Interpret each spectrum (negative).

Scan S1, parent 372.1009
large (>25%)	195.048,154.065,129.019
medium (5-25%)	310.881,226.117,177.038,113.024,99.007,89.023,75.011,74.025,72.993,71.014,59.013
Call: Small ions: 113.024 C5H5O3-, 74.025 C2H4NO2-, 72.993 C2HO3-, 71.014 C3H3O2-, 59.013 C2H3O2-. Elutes at 6.6 min.

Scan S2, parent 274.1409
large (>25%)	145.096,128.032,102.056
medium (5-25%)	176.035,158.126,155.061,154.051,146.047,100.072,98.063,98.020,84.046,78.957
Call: C11H20N3O5-; most likely C11H21N3O5 as [M-H]-. No structure assigned. Likely class: Carboxylic acids and derivatives. Estimated probability 0.79. Elutes at 6.6 min.
Annotated peaks: 84.046: C4H6NO-; 102.056: C4H8NO2-; 146.047: C5H8NO4-; 154.051: C7H8NO3-; 155.061: C10H7N2-

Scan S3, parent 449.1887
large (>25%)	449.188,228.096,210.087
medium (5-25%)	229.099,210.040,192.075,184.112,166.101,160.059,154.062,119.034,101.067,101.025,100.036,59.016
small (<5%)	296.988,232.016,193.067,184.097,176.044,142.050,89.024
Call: Tentative composition C17H29N4O10-. Estimated probability 0.51. Elutes at 6.6 min.
Annotated peaks: 101.025: C4H5O3-; 119.034: C4H7O4-; 154.062: C6H8N3O2-; 184.112: C13H14N-; 210.040: C9H8NO5-; 210.087: C9H12N3O3-; 449.188: precursor

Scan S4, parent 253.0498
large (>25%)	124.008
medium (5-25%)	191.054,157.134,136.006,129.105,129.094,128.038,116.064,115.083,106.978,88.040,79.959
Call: Neutral losses: C5H7NO3 to 124.008. Small ions: 88.040 C3H6NO2-. Candidate ion formulas, none certain: C10H10ClN4O2-, score 0.21. Elutes at 6.6 min.

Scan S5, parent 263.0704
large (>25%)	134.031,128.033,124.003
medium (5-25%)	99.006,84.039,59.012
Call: Tentative composition C9H13N2O7-. The selected precursor is its M+2 isotope peak. Elutes at 6.6 min.

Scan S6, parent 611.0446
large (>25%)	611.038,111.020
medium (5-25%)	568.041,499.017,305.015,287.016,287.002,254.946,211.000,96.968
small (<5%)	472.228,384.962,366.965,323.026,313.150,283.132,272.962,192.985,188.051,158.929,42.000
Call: Tentative composition C18H21N4O16P2-. Estimated probability 0.77. Elutes at 6.6 min.
Annotated peaks: 42.000: CNO-; 111.020: C4H3N2O2-; 568.041: C17H20N3O15P2-; 611.038: precursor

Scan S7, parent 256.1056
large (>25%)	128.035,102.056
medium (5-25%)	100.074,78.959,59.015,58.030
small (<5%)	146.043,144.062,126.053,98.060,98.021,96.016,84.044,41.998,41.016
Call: Small ions: 102.056 C4H8NO2-, 59.015 C2H3O2-, 58.030 C2H4NO-. Elutes at 6.6 min.

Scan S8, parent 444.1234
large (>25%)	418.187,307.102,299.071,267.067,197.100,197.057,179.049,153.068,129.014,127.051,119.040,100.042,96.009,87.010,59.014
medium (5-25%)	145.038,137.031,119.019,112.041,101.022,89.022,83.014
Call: Small ions: 112.041 C5H6NO2-, 100.042 C4H6NO2-, 87.010 C3H3O3-, 83.014 C4H3O2-, 59.014 C2H3O2-. Candidate ion formulas, none certain: C21H22N3O6S-, score 0.33. Elutes at 6.6 min.

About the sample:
Source: Homo sapiens
Mass spectrometer: ABI Sciex 6600 TripleTOF
Genotype: circLARP2 knockout
Strain: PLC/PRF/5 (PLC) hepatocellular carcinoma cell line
Material: Cultured cells
Sample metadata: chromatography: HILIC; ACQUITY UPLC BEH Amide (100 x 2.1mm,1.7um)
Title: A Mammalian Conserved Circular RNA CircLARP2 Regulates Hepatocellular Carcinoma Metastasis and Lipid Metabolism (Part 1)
